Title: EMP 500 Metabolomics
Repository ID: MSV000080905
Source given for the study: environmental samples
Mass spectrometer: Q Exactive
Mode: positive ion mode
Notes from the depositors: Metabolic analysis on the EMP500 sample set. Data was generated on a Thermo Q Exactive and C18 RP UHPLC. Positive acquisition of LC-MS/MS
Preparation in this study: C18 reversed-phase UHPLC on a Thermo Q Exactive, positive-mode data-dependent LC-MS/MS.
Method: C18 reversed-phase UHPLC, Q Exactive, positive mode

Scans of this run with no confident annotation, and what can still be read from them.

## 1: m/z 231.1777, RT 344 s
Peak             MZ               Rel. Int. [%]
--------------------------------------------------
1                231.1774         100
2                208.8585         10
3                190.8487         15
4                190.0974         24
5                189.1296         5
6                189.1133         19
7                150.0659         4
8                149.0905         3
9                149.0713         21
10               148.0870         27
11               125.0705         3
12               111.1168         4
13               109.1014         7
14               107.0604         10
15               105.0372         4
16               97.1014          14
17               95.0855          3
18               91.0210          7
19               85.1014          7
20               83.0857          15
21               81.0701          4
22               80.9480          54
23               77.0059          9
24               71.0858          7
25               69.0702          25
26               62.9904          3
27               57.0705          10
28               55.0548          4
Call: Ion formula probably C13H27OS+. The call may need more than this one scan.

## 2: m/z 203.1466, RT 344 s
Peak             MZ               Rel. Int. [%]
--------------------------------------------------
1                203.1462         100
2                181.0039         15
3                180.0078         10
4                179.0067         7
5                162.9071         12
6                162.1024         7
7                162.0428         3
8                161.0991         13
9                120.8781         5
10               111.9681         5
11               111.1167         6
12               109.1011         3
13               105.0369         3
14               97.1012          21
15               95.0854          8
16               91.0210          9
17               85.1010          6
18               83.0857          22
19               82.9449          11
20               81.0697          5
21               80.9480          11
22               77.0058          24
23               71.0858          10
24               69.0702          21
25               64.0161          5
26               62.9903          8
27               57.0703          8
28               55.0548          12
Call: Precursor loses C3H6 to 161.0991. Assigned ions: 97.1012 C7H13+, 83.0857 C6H11+, 77.0058 C2H5OS+. C11H23OS+; most likely C11H22OS as [M+H]+. No structure assigned. (p = 0.70)

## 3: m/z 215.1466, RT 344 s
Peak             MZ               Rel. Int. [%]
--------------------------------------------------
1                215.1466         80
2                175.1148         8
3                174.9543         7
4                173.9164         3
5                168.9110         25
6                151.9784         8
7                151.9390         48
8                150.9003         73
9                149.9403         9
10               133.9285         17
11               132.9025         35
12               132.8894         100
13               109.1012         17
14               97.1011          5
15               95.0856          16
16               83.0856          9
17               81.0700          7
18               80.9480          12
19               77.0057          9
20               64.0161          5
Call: Ion formula probably C12H23OS+. The call may need more than this one scan. Much of the strong signal is not assigned to this ion.

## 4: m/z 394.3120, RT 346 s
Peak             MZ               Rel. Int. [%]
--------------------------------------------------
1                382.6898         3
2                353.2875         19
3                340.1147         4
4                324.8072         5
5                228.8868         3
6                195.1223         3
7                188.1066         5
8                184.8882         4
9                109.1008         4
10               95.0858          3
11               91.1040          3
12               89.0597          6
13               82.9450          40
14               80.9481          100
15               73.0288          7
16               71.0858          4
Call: Small ions: 89.0597 C4H9O2+, 73.0288 C3H5O2+. No confident formula. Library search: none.

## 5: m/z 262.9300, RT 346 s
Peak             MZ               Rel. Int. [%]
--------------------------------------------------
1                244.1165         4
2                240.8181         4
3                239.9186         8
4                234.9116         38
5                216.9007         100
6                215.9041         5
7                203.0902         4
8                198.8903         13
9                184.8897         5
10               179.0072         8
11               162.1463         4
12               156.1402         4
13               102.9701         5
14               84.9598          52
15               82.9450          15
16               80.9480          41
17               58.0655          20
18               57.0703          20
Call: Likely inorganic or metal-containing ion. (p = 0.80)

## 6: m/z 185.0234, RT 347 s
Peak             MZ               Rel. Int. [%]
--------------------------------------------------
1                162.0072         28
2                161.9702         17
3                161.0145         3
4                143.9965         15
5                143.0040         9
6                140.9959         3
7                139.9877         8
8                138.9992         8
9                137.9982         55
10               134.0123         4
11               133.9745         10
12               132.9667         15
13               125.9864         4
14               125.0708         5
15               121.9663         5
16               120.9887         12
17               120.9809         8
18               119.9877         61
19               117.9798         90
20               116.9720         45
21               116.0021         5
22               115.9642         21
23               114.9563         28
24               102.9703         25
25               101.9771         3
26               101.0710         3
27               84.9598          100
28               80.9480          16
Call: Likely inorganic or metal-containing ion. (p = 0.80)

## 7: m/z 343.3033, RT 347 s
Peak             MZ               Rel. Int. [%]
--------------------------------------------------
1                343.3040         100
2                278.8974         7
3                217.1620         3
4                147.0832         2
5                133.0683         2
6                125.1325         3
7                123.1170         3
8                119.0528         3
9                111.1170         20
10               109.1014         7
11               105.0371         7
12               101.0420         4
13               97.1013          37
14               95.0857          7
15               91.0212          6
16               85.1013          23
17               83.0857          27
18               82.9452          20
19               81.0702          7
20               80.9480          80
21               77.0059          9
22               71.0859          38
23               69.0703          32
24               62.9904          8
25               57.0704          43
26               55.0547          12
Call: Small ions: 97.1013 C7H13+, 71.0859 C5H11+, 57.0704 C4H9+. No confident formula. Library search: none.

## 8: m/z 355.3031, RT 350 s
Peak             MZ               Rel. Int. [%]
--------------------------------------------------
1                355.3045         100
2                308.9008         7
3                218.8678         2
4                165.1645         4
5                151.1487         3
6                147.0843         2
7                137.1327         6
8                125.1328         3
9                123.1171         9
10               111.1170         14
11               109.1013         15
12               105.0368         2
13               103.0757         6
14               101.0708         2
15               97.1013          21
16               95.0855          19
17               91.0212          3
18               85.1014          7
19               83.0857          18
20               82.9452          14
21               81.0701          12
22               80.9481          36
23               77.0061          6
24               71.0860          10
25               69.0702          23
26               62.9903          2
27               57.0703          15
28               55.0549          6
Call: Small ions: 97.1013 C7H13+, 95.0855 C7H11+, 69.0702 C5H9+. No confident formula. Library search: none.

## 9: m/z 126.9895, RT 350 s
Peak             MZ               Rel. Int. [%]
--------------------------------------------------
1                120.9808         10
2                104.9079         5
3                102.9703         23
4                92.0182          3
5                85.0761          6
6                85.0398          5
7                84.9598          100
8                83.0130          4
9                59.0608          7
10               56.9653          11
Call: Likely inorganic or metal-containing ion. (p = 0.80)

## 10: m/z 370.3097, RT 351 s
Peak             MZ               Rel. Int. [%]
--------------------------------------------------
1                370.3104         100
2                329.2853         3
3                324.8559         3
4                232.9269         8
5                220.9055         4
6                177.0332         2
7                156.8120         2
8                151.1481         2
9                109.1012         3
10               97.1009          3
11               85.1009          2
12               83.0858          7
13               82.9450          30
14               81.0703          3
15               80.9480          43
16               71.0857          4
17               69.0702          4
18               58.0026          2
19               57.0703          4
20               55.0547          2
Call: Small ions: 83.0858 C6H11+, 71.0857 C5H11+, 69.0702 C5H9+. No confident formula. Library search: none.

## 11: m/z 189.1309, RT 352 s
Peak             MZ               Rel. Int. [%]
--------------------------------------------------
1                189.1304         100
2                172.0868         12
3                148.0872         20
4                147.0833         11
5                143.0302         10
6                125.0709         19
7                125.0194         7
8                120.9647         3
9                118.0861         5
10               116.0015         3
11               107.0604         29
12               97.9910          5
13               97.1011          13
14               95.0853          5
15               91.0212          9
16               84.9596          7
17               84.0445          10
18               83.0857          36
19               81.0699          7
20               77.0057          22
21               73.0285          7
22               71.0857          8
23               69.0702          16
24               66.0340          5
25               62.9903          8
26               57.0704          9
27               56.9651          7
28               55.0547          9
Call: Precursor loses C3H6 to 147.0833. Main product ions: 97.1011 C7H13+, 83.0857 C6H11+, 77.0057 C2H5OS+, 69.0702 C5H9+. C10H21OS+; most likely C10H20OS as [M+H]+. No structure assigned. (p = 0.88)

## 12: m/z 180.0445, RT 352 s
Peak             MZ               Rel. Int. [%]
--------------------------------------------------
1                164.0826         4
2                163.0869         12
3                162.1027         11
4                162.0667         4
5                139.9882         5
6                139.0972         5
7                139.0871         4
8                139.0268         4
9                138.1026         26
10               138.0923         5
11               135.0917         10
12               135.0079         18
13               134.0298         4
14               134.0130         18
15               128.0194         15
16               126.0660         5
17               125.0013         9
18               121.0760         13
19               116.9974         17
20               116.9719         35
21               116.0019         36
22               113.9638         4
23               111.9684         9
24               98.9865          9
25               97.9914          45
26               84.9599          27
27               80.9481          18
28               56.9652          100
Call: No confident formula. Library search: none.

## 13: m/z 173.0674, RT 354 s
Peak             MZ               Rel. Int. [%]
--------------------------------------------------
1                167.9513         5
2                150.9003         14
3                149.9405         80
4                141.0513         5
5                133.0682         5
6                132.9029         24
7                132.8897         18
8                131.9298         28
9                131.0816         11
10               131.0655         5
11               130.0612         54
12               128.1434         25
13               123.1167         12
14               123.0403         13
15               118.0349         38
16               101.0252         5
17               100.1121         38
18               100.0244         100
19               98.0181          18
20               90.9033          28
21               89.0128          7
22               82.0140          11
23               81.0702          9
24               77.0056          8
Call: Precursor loses HNCO to 130.0612. Small ions: 81.0702 C6H9+. No confident formula. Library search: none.

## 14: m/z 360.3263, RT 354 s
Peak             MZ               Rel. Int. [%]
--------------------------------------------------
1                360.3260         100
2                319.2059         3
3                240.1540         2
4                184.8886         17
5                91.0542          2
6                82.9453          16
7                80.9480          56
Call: The ion is C24H42NO+. A better scan would help confirm this.

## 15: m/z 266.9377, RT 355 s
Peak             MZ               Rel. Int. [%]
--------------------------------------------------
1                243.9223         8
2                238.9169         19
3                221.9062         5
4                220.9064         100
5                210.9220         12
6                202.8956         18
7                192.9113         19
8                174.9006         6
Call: Likely inorganic or metal-containing ion. (p = 0.80)

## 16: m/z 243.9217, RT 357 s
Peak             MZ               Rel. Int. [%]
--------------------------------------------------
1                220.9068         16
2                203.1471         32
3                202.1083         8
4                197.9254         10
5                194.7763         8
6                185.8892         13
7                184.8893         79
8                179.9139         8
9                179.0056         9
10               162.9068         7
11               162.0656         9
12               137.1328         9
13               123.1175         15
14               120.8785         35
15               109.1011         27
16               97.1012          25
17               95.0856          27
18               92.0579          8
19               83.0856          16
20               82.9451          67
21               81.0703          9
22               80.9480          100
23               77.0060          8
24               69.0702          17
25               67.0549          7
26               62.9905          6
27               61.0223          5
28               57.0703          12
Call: No confident formula. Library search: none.

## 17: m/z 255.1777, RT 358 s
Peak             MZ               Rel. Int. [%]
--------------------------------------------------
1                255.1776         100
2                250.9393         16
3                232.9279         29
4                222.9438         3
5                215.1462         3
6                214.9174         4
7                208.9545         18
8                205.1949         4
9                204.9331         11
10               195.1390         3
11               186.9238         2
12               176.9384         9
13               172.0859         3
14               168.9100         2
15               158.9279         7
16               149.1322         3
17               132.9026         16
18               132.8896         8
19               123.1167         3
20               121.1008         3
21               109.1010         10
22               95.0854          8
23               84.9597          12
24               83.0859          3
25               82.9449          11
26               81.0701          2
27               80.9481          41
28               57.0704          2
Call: Small ions: 121.1008 C9H13+, 109.1010 C8H13+, 95.0854 C7H11+. No confident formula. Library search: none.

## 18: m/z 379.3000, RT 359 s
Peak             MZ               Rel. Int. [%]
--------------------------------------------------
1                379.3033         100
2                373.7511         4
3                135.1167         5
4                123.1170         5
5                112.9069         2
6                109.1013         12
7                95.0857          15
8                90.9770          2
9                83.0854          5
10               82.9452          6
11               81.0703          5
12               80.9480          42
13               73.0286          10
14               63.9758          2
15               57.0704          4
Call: Small ions: 109.1013 C8H13+, 95.0857 C7H11+, 73.0286 C3H5O2+. No confident formula. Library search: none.

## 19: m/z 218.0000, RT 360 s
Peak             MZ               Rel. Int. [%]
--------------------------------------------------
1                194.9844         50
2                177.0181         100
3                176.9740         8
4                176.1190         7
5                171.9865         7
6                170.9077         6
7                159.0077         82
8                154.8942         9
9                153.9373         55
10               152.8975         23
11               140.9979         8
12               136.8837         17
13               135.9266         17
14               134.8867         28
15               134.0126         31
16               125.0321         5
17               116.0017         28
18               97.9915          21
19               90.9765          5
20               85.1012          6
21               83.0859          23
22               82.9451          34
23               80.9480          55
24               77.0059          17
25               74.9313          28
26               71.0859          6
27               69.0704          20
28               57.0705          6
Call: Likely inorganic or metal-containing ion. (p = 0.80)
